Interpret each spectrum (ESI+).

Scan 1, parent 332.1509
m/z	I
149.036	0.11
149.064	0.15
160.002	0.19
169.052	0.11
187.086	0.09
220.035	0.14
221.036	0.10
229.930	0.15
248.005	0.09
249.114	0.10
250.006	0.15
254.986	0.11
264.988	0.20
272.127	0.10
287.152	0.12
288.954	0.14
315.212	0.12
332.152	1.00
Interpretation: No confident match or formula. tR 244 s.

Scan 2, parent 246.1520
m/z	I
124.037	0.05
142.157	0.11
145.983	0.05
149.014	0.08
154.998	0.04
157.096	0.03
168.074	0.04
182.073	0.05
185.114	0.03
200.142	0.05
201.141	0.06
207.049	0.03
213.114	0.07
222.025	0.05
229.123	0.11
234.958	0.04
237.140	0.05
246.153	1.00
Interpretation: Tentative composition C12H24NO2S+. A better scan would help confirm this. tR 263 s.

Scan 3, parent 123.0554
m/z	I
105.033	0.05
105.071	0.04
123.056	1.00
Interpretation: Ion formula C6H7N2O+; adduct and structure open. A better scan would help confirm this. tR 245 s.

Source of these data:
Acquired on: maXis
Study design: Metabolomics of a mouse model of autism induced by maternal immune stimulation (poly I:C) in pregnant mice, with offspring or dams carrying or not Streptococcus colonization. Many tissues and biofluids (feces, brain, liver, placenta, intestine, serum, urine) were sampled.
Run type: pooled QC
Data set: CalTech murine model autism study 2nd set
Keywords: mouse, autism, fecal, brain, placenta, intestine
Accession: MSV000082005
